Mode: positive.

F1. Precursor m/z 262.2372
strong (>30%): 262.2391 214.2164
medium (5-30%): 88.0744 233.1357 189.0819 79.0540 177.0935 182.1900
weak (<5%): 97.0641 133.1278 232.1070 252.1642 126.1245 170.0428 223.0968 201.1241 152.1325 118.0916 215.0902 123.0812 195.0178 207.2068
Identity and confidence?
Tentative formulas, best first: C14H32NO3+ (score 0.14, explains 29%). RT = 3.2 min

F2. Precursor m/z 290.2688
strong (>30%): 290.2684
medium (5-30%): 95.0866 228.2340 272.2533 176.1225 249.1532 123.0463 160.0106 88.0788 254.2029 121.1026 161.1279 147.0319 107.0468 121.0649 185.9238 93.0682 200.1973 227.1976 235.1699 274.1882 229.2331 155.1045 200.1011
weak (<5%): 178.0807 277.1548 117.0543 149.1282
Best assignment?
The ion is C16H36NO3+. A better scan would help confirm this. RT = 3.1 min

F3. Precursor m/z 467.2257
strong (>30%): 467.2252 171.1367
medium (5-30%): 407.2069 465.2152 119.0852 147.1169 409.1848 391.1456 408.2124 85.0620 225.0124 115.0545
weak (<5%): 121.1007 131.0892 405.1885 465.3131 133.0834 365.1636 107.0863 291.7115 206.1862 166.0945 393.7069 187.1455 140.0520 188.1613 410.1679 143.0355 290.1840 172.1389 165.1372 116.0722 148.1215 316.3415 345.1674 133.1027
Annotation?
Best ion formula, uncertain: C22H36NaO9+. A better scan would help confirm this. RT = 3.2 min

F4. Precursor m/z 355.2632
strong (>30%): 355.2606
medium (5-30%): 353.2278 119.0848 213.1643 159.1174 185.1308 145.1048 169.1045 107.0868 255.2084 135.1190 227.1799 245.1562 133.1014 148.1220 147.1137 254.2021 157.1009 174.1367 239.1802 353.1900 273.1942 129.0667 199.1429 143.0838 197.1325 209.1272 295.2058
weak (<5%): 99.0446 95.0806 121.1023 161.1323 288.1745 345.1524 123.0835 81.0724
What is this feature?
The ion is C24H35O2+. RT = 3.1 min

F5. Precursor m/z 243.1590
strong (>30%): 123.1162 [C9H15+] 81.0697 [C6H9+]
medium (5-30%): 124.1210 243.1582 [precursor] 79.0539 [C6H7+] 156.1389 182.1606 185.1531 [C11H21O2+ loss of C2H2O2] 86.0672 95.0868 227.2192 107.0841 [C8H11+] 119.0652 85.0642 [C5H9O+] 150.0505 144.0630
weak (<5%): 122.1015 137.1188
Identity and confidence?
Ion C13H23O4+, likely [M+H]+ of C13H22O4; structure open. A better scan would help confirm this. Estimated probability 0.88. RT = 3.3 min

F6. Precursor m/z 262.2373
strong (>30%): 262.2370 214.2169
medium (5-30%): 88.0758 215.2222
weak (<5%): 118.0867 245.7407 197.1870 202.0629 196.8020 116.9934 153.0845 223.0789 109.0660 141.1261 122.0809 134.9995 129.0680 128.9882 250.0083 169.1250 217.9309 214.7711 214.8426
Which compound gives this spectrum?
Best ion formula, uncertain: C14H32NO3+. A better scan would help confirm this. RT = 3.1 min

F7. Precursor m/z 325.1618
strong (>30%): 325.1603 [precursor]
medium (5-30%): 323.1822 265.1401 [C13H22NaO4+ loss of C2H4O2] 123.1154 [C9H15+] 81.0695 [C6H9+] 263.1624
weak (<5%): 124.1201 183.1360 264.1658 243.1571 [C13H23O4+ loss of C2H3NaO2] 266.1429 203.1393 [C12H20NaO+] 181.1555 [C10H22NaO+] 221.1168 [C13H17O3+] 310.2418 147.1174 83.0103 97.0991 286.2012 163.1483 187.0737 224.1357 99.0774 79.0536 205.1193 289.9442 315.8568 290.2313 255.1371 272.7128 307.2693 158.1099 187.1455 262.1845 285.2751 127.0480
Which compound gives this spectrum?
Best ion formula, uncertain: C15H26NaO6+. A better scan would help confirm this. Estimated probability 0.81. RT = 3.3 min

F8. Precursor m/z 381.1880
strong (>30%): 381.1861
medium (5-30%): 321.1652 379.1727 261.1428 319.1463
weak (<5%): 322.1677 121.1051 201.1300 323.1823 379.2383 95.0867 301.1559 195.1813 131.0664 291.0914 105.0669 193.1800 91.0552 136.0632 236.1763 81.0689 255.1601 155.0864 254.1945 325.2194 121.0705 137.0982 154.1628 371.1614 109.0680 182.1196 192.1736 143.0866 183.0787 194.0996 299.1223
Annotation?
Best ion formula, uncertain: C18H30NaO7+. RT = 3.1 min

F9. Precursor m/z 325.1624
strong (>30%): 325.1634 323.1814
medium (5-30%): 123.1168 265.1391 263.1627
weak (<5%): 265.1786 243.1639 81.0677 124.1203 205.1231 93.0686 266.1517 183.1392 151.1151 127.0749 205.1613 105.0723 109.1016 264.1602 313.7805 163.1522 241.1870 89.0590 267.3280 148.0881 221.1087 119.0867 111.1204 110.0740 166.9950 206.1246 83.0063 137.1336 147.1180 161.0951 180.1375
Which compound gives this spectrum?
By mass alone: 127.0749 C7H11O2+, 123.1168 C9H15+. RT = 3.3 min

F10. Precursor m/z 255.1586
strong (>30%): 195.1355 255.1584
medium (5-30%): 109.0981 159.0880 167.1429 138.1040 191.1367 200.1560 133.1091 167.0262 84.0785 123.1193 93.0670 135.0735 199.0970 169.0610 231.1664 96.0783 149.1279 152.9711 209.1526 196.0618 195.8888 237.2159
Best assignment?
Best ion formula, uncertain: C14H23O4+. A better scan would help confirm this. Much of the strong signal is not assigned to this ion. RT = 3.1 min

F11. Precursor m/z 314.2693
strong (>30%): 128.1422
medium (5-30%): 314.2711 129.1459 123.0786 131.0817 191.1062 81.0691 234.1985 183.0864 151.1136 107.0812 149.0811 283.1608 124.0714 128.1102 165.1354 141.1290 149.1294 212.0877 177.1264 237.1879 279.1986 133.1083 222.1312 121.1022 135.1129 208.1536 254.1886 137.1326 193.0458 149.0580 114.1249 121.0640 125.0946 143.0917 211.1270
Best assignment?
Best ion formula, uncertain: C18H36NO3+. A better scan would help confirm this. Much of the strong signal is not assigned to this ion. RT = 3.2 min

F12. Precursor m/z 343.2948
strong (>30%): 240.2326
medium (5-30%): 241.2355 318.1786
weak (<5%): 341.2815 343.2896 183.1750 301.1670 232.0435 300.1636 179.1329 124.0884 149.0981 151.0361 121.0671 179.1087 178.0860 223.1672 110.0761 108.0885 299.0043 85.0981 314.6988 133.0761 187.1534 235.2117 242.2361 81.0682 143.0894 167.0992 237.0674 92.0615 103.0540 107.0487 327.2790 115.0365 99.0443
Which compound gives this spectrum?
The ion is C19H39N2O3+. A better scan would help confirm this. RT = 3.3 min

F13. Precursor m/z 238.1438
strong (>30%): 178.1218 [C11H16NO+ loss of C2H4O2] 238.1440 [precursor]
medium (5-30%): 148.0740 136.1113 [C9H14N+] 179.1274 119.0811 121.0855 [C5H13O3+] 109.0646 [C7H9O+] 216.1344
weak (<5%): 109.1026 183.1508 196.1074 210.9204 97.0553 143.0153 149.0866 130.0630 177.1212 196.1339 125.0694 131.0322 215.8661
Which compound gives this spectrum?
Ion C13H20NO3+, likely [M+H]+ of C13H19NO3; structure open. A better scan would help confirm this. Estimated probability 0.78. RT = 3.1 min

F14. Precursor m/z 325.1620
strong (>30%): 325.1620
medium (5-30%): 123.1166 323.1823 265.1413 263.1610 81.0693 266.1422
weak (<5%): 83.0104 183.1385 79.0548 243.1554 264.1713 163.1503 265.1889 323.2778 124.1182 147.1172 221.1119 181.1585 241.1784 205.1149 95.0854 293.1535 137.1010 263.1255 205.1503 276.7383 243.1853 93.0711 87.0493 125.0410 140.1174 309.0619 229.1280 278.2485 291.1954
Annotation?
Ion C15H26NaO6+, likely [M+Na]+ of C15H26O6; structure open. RT = 3.3 min

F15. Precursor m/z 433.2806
strong (>30%): 137.0450 [C5H5N4O+] 415.2712 433.2794 [precursor] 133.0650 [C9H9O+]
medium (5-30%): 416.2747 297.1349
weak (<5%): 111.0453 431.2712 277.0072 423.1831 279.2319 430.1341 431.3230 139.0513 279.1217 91.0525 129.0529 138.0493 417.2805 298.1378 97.1029 135.1218 134.0644 280.2275 391.1531 405.1691 218.1006 105.0695 110.0387 428.1858 175.1565 387.0983 95.0903 414.1524 83.0853 416.1350
Best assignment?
Best ion formula, uncertain: C23H37N4O4+. A better scan would help confirm this. Estimated probability 0.79. RT = 3.3 min

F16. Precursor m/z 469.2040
strong (>30%): 469.2052 [precursor] 467.2238
medium (5-30%): 409.1810 [C19H30NaO8+ loss of C2H4O2] 147.1155 [C11H15+] 407.2038 [C20H32NaO7+ loss of CH2O3] 119.0847 [C9H11+] 105.0701 [C8H9+] 145.1052
weak (<5%): 347.1809 [C18H28NaO5+] 349.1563 91.0552 466.2097 79.0563 143.1018 349.1996 408.2050 121.0966 81.0710 117.0718 467.3134 287.1619 410.1832 127.0774 300.1985 373.2805 148.1209 369.2152 205.1624 92.0598 111.0803 169.0980 171.1066 226.1892 161.0913 105.0978 163.1499
Annotation?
Ion C21H34NaO10+, likely [M+Na]+ of C21H34O10; structure open. Another ion of the same compound would help confirm this. Estimated probability 0.84. RT = 3.1 min

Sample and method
Species: Homo sapiens
Instrument: maXis
Preparation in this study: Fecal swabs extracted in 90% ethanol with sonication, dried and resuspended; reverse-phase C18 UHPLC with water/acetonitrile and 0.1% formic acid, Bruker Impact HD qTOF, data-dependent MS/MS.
Extract: 90% ethanol
Material: feces (swab extract)
Data set: AMG 500 09202016
MassIVE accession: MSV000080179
